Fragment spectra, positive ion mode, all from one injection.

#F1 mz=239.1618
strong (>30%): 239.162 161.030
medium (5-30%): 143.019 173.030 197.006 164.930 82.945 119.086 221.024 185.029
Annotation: Ion formula probably C12H24NaO3+. Another ion of the same compound would help confirm this. RT = 2.9 min

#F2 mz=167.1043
strong (>30%): 167.107 [C10H15O2+ (precursor)]
medium (5-30%): 131.019 149.096 [C10H13O+] 149.030 149.012 107.086 [C8H11+] 149.133 121.101 [C9H13+] 139.076 [C8H11O2+] 93.070 [C7H9+]
Annotation: The ion is C10H15O2+. RT = 2.9 min

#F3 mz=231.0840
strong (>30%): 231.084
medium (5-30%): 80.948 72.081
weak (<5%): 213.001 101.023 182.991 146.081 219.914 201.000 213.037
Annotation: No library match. No confident formula. Fragments with one fitting formula: 72.081 C4H10N+. RT = 2.9 min

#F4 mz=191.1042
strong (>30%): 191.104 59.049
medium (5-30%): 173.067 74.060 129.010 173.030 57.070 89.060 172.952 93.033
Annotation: Ion formula probably C10H16NaO2+. RT = 3.0 min

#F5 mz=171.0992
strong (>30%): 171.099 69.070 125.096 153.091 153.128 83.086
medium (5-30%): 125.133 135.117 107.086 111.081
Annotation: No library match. No confident formula. RT = 3.0 min

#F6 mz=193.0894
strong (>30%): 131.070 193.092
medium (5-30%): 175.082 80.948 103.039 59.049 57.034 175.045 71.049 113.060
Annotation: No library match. Ranked ion formulas (unconfirmed): C8H17O3S+ 0.85. Top candidate: [M+H]+ of C8H16O3S. Under C8H17O3S+: main product ions: 131.070 C6H11O3+, 113.060 C6H9O2+, 103.039 C4H7O3+, 71.049 C4H7O+, 59.049 C3H7O+, 57.034 C3H5O+. RT = 3.0 min

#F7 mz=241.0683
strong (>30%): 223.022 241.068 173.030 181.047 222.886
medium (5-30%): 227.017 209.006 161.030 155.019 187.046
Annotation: The ion is C9H14NaO6+. RT = 3.0 min

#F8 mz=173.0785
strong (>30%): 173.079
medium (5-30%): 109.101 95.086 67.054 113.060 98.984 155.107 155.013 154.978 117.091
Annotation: Ion formula probably C6H14NaO4+. RT = 3.0 min

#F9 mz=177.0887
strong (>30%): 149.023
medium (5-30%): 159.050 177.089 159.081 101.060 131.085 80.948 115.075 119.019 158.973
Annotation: The ion is C9H14NaO2+. Another ion of the same compound would help confirm this. RT = 3.0 min

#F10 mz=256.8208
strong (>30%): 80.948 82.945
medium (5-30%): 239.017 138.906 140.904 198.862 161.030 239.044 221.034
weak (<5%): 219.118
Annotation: Likely inorganic or metal-containing ion. RT = 3.0 min

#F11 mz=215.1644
strong (>30%): 127.112 [C8H15O+] 80.948
medium (5-30%): 109.101 [C8H13+] 156.954 123.080 57.070 [C4H9+] 96.922 97.065 [C6H9O+] 101.060 [C5H9O2+] 93.070 [C7H9+]
Annotation: Ion formula probably C12H23O3+. RT = 3.1 min

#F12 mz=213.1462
strong (>30%): 213.146 [C10H22NaO3+ (precursor)]
medium (5-30%): 96.922 83.085 [C6H11+] 69.070 [C5H9+] 195.138 97.101 [C7H13+] 177.164 111.080 [C7H11O+]
weak (<5%): 153.066 95.086 [C7H11+]
Annotation: Ion formula probably C10H22NaO3+. Another ion of the same compound would help confirm this. RT = 3.1 min

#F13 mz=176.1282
strong (>30%): 176.128 [C8H18NO3+ (precursor)] 116.071 [C5H10NO2+] 84.044 [C4H6NO+] 144.066 117.055 [C5H9O3+] 144.102 [C7H14NO2+]
medium (5-30%): 158.081 118.086 [C5H12NO2+] 74.060 [C3H8NO+] 102.055 [C4H8NO2+]
Annotation: C8H18NO3+; most likely C8H17NO3 as [M+H]+. No structure assigned. RT = 3.1 min

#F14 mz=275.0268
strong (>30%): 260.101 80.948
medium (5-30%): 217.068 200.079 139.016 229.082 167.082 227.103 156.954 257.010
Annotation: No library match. No confident formula. RT = 3.1 min

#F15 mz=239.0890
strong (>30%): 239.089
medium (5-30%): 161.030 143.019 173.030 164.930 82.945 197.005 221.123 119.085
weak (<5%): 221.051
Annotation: Ion formula probably C10H16NaO5+. Another ion of the same compound would help confirm this. RT = 3.1 min

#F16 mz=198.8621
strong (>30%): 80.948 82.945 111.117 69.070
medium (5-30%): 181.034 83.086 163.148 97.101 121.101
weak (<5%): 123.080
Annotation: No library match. No confident formula. RT = 3.1 min

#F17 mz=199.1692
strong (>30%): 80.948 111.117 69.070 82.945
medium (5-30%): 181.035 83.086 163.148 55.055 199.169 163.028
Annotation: The ion is C12H23O2+. RT = 3.1 min

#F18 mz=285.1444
strong (>30%): 285.145 [C13H21N2O5+ (precursor)]
medium (5-30%): 270.121 [C12H18N2O5+•] 268.979
weak (<5%): 239.139 [C12H19N2O3+] 225.123 [C11H17N2O3+] 239.103 [C11H15N2O4+] 252.110 [C12H16N2O4+•] 197.093 [C9H13N2O3+] 267.048 80.948
Annotation: [M+H]+ of C13H20N2O5; best candidate, uncertain: Palythene, CC=CNC1=C(OC)C(=NCC(=O)O)CC(O)(CO)C1. RT = 3.1 min.
Structure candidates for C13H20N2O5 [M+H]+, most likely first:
- Palythene, CC=CNC1=C(OC)C(=NCC(=O)O)CC(O)(CO)C1 (0.55)
- none of these (0.45)

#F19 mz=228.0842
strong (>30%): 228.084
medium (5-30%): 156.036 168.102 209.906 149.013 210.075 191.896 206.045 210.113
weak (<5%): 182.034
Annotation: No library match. No confident formula. Precursor loses H2O to 210.075. RT = 3.1 min

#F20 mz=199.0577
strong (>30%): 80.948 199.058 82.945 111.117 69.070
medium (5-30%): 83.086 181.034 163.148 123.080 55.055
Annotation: Ion formula probably C7H12NaO5+. Much of the strong signal is not assigned to this ion. RT = 3.1 min

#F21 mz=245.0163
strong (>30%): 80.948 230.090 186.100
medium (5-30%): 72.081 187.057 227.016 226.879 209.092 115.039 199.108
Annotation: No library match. No confident formula. RT = 3.1 min

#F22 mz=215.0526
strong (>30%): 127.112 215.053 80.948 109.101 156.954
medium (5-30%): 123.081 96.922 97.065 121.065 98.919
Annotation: Ion formula probably C7H12NaO6+. RT = 3.1 min

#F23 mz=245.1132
strong (>30%): 245.113 [C10H17N2O5+ (precursor)]
medium (5-30%): 80.948 186.100 230.090 [C9H14N2O5+•] 72.081 [C4H10N+]
weak (<5%): 187.058 115.039 [C5H7O3+] 209.092 [C10H13N2O3+] 227.017 227.102 [C10H15N2O4+]
Annotation: The ion is C10H17N2O5+. Class: Carboxylic acids and derivatives. RT = 3.1 min

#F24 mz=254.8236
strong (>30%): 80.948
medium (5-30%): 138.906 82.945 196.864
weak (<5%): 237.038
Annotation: Likely inorganic or metal-containing ion. RT = 3.2 min

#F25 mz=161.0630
strong (>30%): 161.063 [C7H13O2S+ (precursor)] 99.044 [C5H7O2+]
medium (5-30%): 71.049 [C4H7O+] 101.060 [C5H9O2+] 133.065 61.011 [C2H5S+] 129.055 133.035 119.019 87.044 [C4H7O2+]
Annotation: Ion formula probably C7H13O2S+. This spectrum alone may not be enough to confirm it. RT = 3.2 min

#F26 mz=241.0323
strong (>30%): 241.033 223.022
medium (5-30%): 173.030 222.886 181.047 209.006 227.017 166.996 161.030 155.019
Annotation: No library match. No confident formula. Precursor loses H2O to 223.022, CH4O to 209.006. RT = 3.2 min

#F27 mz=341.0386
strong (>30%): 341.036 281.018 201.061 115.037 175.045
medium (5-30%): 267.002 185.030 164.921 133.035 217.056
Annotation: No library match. No confident formula. Precursor loses C2H4O2 to 281.018. RT = 3.2 min

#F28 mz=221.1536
strong (>30%): 203.113 193.159 [C13H21O+] 161.096 [C11H13O+] 221.153 [C14H21O2+ (precursor)] 165.091 [C10H13O2+] 175.148 [C13H19+] 111.081 [C7H11O+] 137.096 [C9H13O+] 153.091 [C9H13O2+]
medium (5-30%): 109.101 [C8H13+]
Annotation: C14H21O2+; most likely C14H20O2 as [M+H]+. No structure assigned. RT = 3.2 min.
Structure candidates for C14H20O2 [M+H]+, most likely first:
- 2,6-Di-tert-butyl-1,4-benzoquinone, CC(C)(C)C1=CC(=O)C=C(C(C)(C)C)C1=O (0.06)
- 3,5-Di-tert-butyl-o-benzoquinone, CC(C)(C)C1=CC(=O)C(=O)C(C(C)(C)C)=C1 (0.06)
- none of these (0.88)

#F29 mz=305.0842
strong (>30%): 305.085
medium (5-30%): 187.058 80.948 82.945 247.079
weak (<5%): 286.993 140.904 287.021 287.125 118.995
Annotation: C10H18NaO9+; most likely C10H18O9 as [M+Na]+. No structure assigned. RT = 3.2 min

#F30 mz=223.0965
strong (>30%): 149.023 [C8H5O3+] 177.055 [C10H9O3+] 164.921
medium (5-30%): 223.096 [C12H15O4+ (precursor)] 161.045 173.030 164.930 103.039 [C4H7O3+]
weak (<5%): 204.875
Annotation: Likely Diethyl phthalate, CCOC(=O)c1ccccc1C(=O)OCC (C12H14O4, [M+H]+). RT = 3.2 min.
Structure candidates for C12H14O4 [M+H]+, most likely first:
- Diethyl phthalate, CCOC(=O)c1ccccc1C(=O)OCC (0.77)
- none of these (0.23)

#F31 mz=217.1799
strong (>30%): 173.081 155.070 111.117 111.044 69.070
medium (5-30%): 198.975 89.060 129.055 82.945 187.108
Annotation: C12H25O3+; most likely C12H24O3 as [M+H]+. No structure assigned. RT = 3.2 min

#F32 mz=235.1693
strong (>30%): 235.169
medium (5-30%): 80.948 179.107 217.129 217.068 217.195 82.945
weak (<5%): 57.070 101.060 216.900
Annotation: C15H23O2+; most likely C15H22O2 as [M+H]+. No structure assigned. RT = 3.2 min

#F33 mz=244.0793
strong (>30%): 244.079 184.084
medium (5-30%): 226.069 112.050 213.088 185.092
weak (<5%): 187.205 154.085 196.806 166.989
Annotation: Ion formula probably C8H15NNaO6+. Another ion of the same compound would help confirm this. RT = 3.2 min

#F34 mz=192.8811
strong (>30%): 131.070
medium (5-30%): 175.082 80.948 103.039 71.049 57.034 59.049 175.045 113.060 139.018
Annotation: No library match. No confident formula. RT = 3.2 min

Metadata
Source given for the study: environmental samples
Material: algae extract 15% in marine DOM
Method: laboratory 24
Extract: PPL solid-phase extraction
Project: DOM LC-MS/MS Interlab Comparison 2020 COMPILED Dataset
